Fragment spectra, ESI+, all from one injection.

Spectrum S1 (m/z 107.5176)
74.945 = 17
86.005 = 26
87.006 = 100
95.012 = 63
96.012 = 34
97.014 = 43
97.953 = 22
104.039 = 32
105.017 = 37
Unassigned. Elutes at 889 s.

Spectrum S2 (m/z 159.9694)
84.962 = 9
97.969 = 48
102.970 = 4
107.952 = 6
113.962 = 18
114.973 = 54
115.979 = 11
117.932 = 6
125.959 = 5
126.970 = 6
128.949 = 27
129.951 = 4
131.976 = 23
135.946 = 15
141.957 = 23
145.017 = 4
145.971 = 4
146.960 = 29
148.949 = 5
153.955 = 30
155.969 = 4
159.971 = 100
Reads as inorganic or metal-containing ion. Estimated probability 0.80. Elutes at 886 s.

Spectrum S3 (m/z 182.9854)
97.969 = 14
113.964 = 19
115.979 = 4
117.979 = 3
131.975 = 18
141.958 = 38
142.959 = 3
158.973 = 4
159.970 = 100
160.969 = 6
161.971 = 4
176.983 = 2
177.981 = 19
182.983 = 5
Reads as inorganic or metal-containing ion. Estimated probability 0.80. Elutes at 887 s.

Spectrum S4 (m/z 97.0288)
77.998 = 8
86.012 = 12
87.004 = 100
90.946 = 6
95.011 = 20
Tentative composition C5H5O2+. This scan alone may not settle the call. Elutes at 889 s.

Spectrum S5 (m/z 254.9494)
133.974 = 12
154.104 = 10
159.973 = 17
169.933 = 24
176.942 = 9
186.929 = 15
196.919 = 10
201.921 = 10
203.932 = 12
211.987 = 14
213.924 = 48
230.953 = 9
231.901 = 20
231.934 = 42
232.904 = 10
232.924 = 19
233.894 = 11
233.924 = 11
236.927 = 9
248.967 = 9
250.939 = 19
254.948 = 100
Tentative composition C7H6Cl3N2O2+. This scan alone may not settle the call. Much of the strong signal is not assigned to this ion. Elutes at 890 s.

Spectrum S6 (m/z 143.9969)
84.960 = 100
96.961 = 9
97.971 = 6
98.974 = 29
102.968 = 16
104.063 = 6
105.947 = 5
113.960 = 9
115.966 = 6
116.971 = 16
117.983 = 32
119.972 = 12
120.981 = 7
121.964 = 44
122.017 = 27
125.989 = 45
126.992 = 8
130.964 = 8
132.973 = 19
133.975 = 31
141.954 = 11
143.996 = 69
Reads as inorganic or metal-containing ion. Estimated probability 0.80. Elutes at 884 s.

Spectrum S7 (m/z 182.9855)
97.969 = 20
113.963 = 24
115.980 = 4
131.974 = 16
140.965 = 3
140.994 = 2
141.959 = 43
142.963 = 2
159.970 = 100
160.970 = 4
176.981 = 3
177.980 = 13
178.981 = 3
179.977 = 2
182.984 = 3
Reads as inorganic or metal-containing ion. Estimated probability 0.80. Elutes at 886 s.

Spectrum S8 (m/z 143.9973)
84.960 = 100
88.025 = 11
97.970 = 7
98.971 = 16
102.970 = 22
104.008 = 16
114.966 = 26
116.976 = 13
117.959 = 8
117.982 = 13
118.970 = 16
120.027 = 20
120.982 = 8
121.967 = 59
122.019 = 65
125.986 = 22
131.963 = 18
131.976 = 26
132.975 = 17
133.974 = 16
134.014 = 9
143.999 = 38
Reads as inorganic or metal-containing ion. Estimated probability 0.80. Elutes at 887 s.

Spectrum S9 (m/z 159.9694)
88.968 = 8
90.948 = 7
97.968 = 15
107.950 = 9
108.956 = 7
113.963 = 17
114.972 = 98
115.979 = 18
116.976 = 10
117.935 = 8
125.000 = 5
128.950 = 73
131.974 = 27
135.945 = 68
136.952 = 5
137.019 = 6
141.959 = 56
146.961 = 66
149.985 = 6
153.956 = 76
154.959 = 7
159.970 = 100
Reads as inorganic or metal-containing ion. Estimated probability 0.80. Elutes at 888 s.

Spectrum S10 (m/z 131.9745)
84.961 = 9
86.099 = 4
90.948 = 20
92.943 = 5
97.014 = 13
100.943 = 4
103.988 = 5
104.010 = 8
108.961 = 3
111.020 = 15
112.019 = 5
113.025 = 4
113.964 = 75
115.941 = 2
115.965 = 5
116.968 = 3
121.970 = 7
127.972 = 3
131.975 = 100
Reads as inorganic or metal-containing ion. Estimated probability 0.80. Elutes at 886 s.

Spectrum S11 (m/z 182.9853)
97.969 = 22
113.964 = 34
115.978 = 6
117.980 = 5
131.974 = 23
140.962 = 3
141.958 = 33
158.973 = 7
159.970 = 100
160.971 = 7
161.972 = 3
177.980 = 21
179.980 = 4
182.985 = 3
Reads as inorganic or metal-containing ion. Estimated probability 0.80. Elutes at 885 s.

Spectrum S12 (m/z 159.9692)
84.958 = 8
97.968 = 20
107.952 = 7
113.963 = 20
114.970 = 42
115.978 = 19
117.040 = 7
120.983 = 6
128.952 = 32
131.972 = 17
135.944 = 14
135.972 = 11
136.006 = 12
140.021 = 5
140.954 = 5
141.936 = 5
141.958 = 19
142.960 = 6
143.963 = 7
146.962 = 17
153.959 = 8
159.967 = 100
Reads as inorganic or metal-containing ion. Estimated probability 0.80. Elutes at 884 s.

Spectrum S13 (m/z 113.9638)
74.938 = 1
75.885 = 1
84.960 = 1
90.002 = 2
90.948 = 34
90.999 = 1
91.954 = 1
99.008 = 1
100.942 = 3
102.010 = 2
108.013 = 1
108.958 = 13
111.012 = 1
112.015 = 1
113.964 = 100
Reads as inorganic or metal-containing ion. Estimated probability 0.80. Elutes at 884 s.

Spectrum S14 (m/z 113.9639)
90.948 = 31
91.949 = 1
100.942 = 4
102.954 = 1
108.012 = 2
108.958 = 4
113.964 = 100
Reads as iron adduct ion (FeC2H4NO+). Estimated probability 0.96. Elutes at 887 s.

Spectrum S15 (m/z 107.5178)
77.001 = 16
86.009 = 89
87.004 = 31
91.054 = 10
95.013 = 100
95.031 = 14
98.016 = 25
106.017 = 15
Unknown. Elutes at 888 s.

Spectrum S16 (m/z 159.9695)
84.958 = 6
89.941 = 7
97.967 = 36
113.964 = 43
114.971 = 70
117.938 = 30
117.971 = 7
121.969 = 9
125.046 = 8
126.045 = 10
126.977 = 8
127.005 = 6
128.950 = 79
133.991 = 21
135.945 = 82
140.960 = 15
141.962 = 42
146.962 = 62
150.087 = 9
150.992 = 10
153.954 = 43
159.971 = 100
Reads as inorganic or metal-containing ion. Estimated probability 0.80. Elutes at 887 s.

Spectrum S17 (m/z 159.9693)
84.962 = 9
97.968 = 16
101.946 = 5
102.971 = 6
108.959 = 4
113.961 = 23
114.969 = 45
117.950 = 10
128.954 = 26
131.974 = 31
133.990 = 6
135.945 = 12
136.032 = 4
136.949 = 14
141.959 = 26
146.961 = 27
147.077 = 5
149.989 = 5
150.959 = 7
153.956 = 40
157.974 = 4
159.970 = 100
Reads as inorganic or metal-containing ion. Estimated probability 0.80. Elutes at 885 s.

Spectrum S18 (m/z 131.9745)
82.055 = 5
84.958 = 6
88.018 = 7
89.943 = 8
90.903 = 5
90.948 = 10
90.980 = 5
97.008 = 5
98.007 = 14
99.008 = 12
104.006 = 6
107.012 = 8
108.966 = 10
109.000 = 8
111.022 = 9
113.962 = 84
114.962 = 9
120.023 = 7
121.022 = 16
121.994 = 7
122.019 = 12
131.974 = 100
Reads as iron adduct ion (FeC2H6NO2+). This scan alone may not settle the call. Estimated probability 0.95. Elutes at 887 s.

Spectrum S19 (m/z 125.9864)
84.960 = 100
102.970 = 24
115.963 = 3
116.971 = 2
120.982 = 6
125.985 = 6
Reads as calcium adduct ion (CaC3H4NO2+). Estimated probability 0.65. Elutes at 885 s.

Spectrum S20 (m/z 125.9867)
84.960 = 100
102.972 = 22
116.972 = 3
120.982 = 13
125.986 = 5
Reads as calcium adduct ion (CaC3H4NO2+). Estimated probability 0.65. Elutes at 888 s.

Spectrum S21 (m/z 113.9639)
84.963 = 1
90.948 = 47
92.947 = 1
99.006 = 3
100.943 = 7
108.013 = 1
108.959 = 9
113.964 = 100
Reads as iron adduct ion (FeC2H4NO+). Estimated probability 0.96. Elutes at 886 s.

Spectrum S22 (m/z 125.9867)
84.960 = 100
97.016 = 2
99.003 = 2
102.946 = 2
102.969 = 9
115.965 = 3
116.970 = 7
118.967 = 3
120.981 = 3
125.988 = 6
Reads as inorganic or metal-containing ion. Estimated probability 0.80. Elutes at 890 s.

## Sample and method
Species: Citrus sinensis
Acquired on: maXis 4G
Preparation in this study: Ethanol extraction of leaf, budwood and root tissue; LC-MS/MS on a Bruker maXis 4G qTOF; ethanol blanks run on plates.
Setting: orchard grove
Material: Budwood
Disease rating: 3
Strain: Valencia scion
Extract: ethanol
Genotype: rootstock Swingle
Project: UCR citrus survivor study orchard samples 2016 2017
